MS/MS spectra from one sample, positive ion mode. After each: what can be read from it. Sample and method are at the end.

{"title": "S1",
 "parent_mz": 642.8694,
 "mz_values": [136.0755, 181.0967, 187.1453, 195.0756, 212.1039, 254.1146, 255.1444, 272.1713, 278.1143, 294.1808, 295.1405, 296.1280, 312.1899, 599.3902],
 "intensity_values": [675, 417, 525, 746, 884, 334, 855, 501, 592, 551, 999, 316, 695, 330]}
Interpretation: Low-mass fragments fit 136.0755 C8H10NO+. No formula scored well. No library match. It comes off at 222 s.

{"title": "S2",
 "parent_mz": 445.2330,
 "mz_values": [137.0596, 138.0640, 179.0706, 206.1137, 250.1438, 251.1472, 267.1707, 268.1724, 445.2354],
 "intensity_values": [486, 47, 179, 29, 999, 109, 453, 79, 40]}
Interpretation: [M+H]+ of C24H32N2O6; best candidate, uncertain: JBIR-94, COc1cc(CCC(=O)NCCCCNC(=O)CCc2ccc(O)c(OC)c2)ccc1O. Likely class: Phenols. It comes off at 222 s.
Assigned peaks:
  445.2354: C24H33N2O6+ (precursor)
  267.1707: C14H23N2O3+
  250.1438: C14H20NO3+
  179.0706: C10H11O3+
  137.0596: C8H9O2+
Structure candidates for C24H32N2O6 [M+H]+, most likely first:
  JBIR-94, COc1cc(CCC(=O)NCCCCNC(=O)CCc2ccc(O)c(OC)c2)ccc1O 67%
  other 33%

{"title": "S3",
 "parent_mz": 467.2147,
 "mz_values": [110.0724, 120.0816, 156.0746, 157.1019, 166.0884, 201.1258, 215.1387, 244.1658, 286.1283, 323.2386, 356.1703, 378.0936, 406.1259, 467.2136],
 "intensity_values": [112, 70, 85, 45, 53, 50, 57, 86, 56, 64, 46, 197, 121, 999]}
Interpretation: Ion formula probably C24H32N2NaO6+. This ion alone may not settle the call. It comes off at 222 s.

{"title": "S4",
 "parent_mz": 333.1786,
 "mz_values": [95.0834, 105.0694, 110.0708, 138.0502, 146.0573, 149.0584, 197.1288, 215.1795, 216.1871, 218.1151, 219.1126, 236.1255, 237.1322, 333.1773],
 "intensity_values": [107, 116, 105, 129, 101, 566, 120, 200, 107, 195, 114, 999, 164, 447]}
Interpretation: Low-mass fragments fit 110.0708 C5H8N3+, 105.0694 C8H9+. No formula scored well. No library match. It comes off at 226 s.

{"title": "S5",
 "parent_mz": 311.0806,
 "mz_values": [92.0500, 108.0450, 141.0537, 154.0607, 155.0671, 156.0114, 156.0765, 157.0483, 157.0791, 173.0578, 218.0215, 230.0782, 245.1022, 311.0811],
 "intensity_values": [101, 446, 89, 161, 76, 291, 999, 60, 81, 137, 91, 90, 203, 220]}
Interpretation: Likely Sulfadimethoxine, COc1cc(NS(=O)(=O)c2ccc(N)cc2)nc(OC)n1 (C12H14N4O4S, [M+H]+). Likely class: Benzene and substituted derivatives. It comes off at 228 s.
Assigned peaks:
  311.0811: C12H15N4O4S+ (precursor)
  245.1022: C12H13N4O2+ (loss of H2O2S)
  173.0578: C9H7N3O+•
  156.0765: C6H10N3O2+ (piece *Nc1cc(OC)nc(OC)n1)
  156.0114: C6H6NO2S+ (piece *S(=O)(=O)c1ccc(N)cc1)
  154.0607: C6H8N3O2+ (piece *Nc1cc(OC)nc(OC)n1)
  141.0537: C7H9O3+
  108.0450: C6H6NO+
  92.0500: C6H6N+ (piece *c1ccc(N)cc1)
Structure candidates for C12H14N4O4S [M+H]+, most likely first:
  Sulfadimethoxine, COc1cc(NS(=O)(=O)c2ccc(N)cc2)nc(OC)n1 78%
  sulphamoprine, COc1cc(OC)nc(NS(=O)(=O)c2ccc(N)cc2)n1 9%
  Sulfadoxine, COc1ncnc(NS(=O)(=O)c2ccc(N)cc2)c1OC 5%
  other 8%

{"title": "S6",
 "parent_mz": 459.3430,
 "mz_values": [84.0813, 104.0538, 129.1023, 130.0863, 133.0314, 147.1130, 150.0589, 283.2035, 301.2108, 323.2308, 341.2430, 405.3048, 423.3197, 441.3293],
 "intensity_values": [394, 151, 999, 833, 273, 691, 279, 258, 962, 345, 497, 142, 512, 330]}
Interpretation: C24H47N2O6+; most likely C24H46N2O6 as [M+H]+. No structure assigned. It comes off at 231 s.
Assigned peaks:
  341.2430: C18H33N2O4+
  147.1130: C6H15N2O2+
  130.0863: C6H12NO2+
  129.1023: C6H13N2O+
  84.0813: C5H10N+

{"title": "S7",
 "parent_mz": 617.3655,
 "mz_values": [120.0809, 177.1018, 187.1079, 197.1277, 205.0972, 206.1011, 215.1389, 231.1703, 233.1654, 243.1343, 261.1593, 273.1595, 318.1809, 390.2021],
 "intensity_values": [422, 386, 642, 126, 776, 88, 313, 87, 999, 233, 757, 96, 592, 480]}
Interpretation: Ion formula probably C31H49N6O7+. This ion alone may not settle the call. It comes off at 232 s.
Assigned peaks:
  390.2021: C20H28N3O5+
  318.1809: C17H24N3O3+
  273.1595: C16H21N2O2+
  261.1593: C15H21N2O2+
  233.1654: C14H21N2O+
  231.1703: C11H23N2O3+
  215.1389: C10H19N2O3+
  205.0972: C11H13N2O2+
  197.1277: C10H17N2O2+
  187.1079: C8H15N2O3+
  177.1018: C10H13N2O+
  120.0809: C8H10N+

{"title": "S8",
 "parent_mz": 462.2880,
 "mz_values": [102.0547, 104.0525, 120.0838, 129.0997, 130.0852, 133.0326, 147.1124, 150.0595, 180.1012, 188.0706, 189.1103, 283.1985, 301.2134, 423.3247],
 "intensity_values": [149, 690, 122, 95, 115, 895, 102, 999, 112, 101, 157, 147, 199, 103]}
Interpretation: Ion formula probably C23H44NO6S+. It comes off at 234 s.
Assigned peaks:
  188.0706: C11H10NO2+
  180.1012: C10H14NO2+
  133.0326: C5H9O2S+
  130.0852: C6H12NO2+
  120.0838: C5H14NS+
  104.0525: C4H10NS+
  102.0547: C4H8NO2+

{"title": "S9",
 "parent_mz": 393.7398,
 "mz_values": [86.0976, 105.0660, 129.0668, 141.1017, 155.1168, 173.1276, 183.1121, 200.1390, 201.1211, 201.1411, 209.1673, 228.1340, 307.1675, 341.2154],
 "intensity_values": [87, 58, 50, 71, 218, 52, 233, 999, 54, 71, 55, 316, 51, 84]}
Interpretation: Low-mass fragments fit 141.1017 C7H13N2O+, 105.0660 C3H9N2O2+. No formula scored well. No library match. It comes off at 235 s.

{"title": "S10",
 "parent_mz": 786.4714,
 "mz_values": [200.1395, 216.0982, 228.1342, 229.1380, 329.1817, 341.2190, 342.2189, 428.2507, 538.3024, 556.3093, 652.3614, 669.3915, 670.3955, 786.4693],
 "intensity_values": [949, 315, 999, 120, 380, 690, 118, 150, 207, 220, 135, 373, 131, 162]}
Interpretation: C35H64N9O11+; most likely C35H63N9O11 as [M+H]+. No structure assigned. It comes off at 235 s.
Assigned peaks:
  786.4693: C35H64N9O11+ (precursor)
  669.3915: C30H53N8O9+
  652.3614: C25H50N9O11+
  556.3093: C24H42N7O8+
  538.3024: C28H44NO9+
  342.2189: C22H30O3+•
  329.1817: C14H25N4O5+
  228.1342: C10H18N3O3+
  200.1395: C9H18N3O2+

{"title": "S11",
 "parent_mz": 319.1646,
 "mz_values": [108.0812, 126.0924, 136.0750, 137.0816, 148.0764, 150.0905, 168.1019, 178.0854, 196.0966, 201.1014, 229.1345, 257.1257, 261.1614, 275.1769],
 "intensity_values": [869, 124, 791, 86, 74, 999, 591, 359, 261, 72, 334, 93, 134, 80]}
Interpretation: Ion formula probably C17H23N2O4+. It comes off at 236 s.
Assigned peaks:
  201.1014: C12H13N2O+
  196.0966: C10H14NO3+
  178.0854: C10H12NO2+
  168.1019: C9H14NO2+
  150.0905: C9H12NO+
  148.0764: C9H10NO+
  137.0816: C5H13O4+
  136.0750: C8H10NO+
  108.0812: C7H10N+

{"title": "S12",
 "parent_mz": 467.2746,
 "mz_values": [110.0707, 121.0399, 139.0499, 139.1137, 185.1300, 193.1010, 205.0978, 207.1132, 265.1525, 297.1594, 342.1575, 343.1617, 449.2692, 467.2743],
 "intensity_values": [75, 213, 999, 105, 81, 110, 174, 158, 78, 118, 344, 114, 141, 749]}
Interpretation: Ion formula probably C24H39N2O7+. It comes off at 240 s.
Assigned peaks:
  467.2743: C24H39N2O7+ (precursor)
  207.1132: C11H15N2O2+
  205.0978: C11H13N2O2+
  193.1010: C15H13+
  139.0499: C6H7N2O2+
  121.0399: C6H5N2O+

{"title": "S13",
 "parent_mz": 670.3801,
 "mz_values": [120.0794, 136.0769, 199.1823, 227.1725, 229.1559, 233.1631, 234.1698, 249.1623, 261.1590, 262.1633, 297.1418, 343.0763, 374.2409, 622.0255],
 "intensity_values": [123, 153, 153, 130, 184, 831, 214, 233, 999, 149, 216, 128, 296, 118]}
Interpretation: No formula scored well. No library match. It comes off at 242 s.

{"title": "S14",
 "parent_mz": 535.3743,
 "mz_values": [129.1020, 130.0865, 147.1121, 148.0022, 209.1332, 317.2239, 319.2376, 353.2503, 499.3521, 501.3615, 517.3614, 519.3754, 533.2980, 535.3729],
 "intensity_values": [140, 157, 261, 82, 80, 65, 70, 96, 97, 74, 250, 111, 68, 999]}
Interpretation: Ion formula C30H51N2O6+; adduct and structure open. It comes off at 244 s.

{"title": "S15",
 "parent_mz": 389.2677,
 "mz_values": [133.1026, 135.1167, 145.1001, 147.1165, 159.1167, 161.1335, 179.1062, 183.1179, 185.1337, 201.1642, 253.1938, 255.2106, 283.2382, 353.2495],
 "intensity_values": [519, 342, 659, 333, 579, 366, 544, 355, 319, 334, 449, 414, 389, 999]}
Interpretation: Ion formula C24H37O4+; adduct and structure open. It comes off at 247 s.

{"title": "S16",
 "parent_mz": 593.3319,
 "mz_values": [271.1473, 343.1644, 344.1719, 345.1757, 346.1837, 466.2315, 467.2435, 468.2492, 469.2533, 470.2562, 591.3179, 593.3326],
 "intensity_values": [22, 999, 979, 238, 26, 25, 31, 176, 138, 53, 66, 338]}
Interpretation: C33H45N4O6+; most likely C33H44N4O6 as [M+H]+. No structure assigned. It comes off at 248 s.
Assigned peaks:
  593.3326: C33H45N4O6+ (precursor)
  468.2492: C26H34N3O5+
  344.1719: C19H24N2O4+•
  343.1644: C19H23N2O4+
Structure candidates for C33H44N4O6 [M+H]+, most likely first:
  CCC1=C(C)C(=O)NC1CC1=NC(=Cc2[nH]c(CC3NC(=O)C(CC)C3C)c(C)c2CCC(=O)O)C(CCC(=O)O)=C1C (in silico) 12%
  CCC=C(C)C(Cc1[nH]c(C=C2N=C(CC3NC(=O)C(C)=C3CC)C(C)=C2CCC(=O)O)c(CCC(=O)O)c1C)NC=O 4%
  other 84%

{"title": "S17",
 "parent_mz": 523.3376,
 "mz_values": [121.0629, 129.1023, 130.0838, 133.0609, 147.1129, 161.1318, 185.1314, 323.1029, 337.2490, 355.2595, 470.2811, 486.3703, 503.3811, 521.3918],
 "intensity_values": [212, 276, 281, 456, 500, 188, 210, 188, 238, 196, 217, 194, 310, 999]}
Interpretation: Ion formula probably C28H47N2O7+. It comes off at 248 s.

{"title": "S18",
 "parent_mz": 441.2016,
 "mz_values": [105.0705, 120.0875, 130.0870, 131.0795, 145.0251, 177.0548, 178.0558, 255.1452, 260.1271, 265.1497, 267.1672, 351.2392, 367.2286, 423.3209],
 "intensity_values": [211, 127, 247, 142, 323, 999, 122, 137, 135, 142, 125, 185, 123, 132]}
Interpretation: [M+H]+ of C24H28N2O6; a weak lead is Diferuloyl putrescine, COc1cc(C=CC(=O)NCCCCNC(=O)C=Cc2ccc(O)c(OC)c2)ccc1O or something close to it. It comes off at 249 s.

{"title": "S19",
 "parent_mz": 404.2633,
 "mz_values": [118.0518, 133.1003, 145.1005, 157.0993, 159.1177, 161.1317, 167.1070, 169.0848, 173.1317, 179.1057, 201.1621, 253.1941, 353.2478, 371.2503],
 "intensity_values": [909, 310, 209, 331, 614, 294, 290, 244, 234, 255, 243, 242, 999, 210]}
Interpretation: Low-mass fragments fit 167.1070 C10H15O2+. No formula scored well. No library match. It comes off at 252 s.

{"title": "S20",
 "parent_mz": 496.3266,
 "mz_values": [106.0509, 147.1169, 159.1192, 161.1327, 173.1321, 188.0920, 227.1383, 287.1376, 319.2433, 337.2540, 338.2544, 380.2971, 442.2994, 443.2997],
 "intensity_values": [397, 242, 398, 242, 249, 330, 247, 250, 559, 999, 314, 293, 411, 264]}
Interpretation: Ion formula C27H46NO7+; adduct and structure open. This scan alone may not settle the call. It comes off at 253 s.

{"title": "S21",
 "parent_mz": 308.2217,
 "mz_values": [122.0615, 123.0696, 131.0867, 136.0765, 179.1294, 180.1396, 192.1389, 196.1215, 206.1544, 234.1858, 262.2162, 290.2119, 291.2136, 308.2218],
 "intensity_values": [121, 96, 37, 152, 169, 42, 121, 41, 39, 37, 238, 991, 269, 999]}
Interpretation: C18H30NO3+; most likely C18H29NO3 as [M+H]+. No structure assigned. This scan alone may not settle the call. It comes off at 253 s.
Assigned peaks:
  308.2218: C18H30NO3+ (precursor)
  290.2119: C18H28NO2+ (loss of H2O)
  262.2162: C17H28NO+ (loss of CH2O2)
  192.1389: C12H18NO+
  179.1294: C11H17NO+•
  136.0765: C8H10NO+
Structure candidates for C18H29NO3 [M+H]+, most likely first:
  O=C(O)CC1(CN2CC3(CCCCC3)CC2=O)CCCCC1 31%
  1-hydroxy-12-(5-hydroxy-6-methylpyridin-2-yl)dodecan-6-one, Cc1nc(CCCCCCC(=O)CCCCCO)ccc1O 6%
  other 63%

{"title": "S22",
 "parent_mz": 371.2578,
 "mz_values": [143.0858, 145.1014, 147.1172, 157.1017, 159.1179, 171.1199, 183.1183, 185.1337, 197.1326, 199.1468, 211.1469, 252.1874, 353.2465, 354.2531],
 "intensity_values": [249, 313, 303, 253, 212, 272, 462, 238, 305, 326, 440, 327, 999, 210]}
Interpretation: Ion formula C24H35O3+; adduct and structure open. It comes off at 255 s.

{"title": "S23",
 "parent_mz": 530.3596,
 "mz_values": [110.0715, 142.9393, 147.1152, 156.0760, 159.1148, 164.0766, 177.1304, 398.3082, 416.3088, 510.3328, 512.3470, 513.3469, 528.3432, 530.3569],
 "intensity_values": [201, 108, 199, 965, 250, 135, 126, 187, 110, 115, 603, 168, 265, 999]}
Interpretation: Ion formula probably C30H48N3O5+. It comes off at 257 s.
Assigned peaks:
  530.3569: C30H48N3O5+ (precursor)
  512.3470: C30H46N3O4+ (loss of H2O)
  156.0760: C6H10N3O2+
  110.0715: C5H8N3+

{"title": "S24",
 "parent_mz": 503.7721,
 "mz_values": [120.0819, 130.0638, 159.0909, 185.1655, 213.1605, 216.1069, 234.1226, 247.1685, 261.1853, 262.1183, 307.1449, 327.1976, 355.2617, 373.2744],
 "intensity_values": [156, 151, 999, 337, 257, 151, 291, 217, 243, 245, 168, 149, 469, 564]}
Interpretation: No formula scored well. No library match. It comes off at 258 s.

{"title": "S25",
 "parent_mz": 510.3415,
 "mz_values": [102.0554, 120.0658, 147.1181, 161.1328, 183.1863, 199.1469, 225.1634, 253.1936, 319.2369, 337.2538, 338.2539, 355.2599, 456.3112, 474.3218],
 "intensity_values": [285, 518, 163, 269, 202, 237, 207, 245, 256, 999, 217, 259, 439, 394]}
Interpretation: Ion formula C28H48NO7+; adduct and structure open. It comes off at 260 s.

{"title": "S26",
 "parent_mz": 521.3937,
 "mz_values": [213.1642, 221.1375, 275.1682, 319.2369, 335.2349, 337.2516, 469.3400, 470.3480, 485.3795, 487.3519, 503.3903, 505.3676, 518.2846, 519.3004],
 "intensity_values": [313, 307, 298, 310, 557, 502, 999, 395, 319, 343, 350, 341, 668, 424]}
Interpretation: Ion formula C30H53N2O5+; adduct and structure open. This scan alone may not settle the call. It comes off at 262 s.

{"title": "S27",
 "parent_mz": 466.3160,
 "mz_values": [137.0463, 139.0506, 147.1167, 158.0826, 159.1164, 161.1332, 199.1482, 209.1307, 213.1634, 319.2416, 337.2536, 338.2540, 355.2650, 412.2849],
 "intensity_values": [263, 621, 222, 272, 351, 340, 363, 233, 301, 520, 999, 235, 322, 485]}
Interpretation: Ion formula C26H44NO6+; adduct and structure open. It comes off at 262 s.
Assigned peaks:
  412.2849: C26H38NO3+ (loss of 3 H2O)
  319.2416: C24H31+
  213.1634: C16H21+
  199.1482: C15H19+
  161.1332: C12H17+
  159.1164: C12H15+
  147.1167: C11H15+
  137.0463: C7H7NO2+•

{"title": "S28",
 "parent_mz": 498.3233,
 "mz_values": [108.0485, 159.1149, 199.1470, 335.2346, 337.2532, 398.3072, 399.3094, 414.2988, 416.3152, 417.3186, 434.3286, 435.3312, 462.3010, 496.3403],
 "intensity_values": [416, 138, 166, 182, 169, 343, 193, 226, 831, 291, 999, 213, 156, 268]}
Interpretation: Ion formula probably C27H48NO5S+. This scan alone may not settle the call. It comes off at 263 s.

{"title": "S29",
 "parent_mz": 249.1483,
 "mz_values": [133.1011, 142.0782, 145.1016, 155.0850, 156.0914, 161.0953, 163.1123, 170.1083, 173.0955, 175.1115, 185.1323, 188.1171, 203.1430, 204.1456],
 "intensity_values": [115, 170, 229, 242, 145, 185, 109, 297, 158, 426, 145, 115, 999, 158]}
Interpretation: C15H21O3+; most likely C15H20O3 as [M+H]+. No structure assigned. It comes off at 264 s.
Assigned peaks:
  203.1430: C14H19O+ (loss of CH2O2)
  185.1323: C14H17+ (loss of CH2O2 + H2O)
  175.1115: C12H15O+ (loss of C3H6O2)
  173.0955: C12H13O+ (loss of C3H8O2)
  170.1083: C13H14+•
  163.1123: C11H15O+ (loss of C4H6O2)
  161.0953: C11H13O+ (loss of C4H8O2)
  155.0850: C12H11+ (loss of C3H10O3)
  145.1016: C11H13+
  142.0782: C11H10+•
  133.1011: C10H13+
Structure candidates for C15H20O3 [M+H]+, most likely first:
  Quadrone, CC1(C)CC23C4COC(=O)C2CCC1C3CC4=O 26%
  CC1CC2OC(=O)C(C)C2CC2(C)CC(=O)C=C12 3%
  other 71%

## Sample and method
Organism: Mus musculus
MS platform: impact
This injection: material: caecum tissue; health: healthy; extract: methanol-water (1:1); method: C18 RP-UHPLC, Bruker Maxis Impact, positive ESI
Study: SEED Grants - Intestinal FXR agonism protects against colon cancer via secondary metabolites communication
Keywords: SEED Grants, Mouse, GNPS, Metabolomics
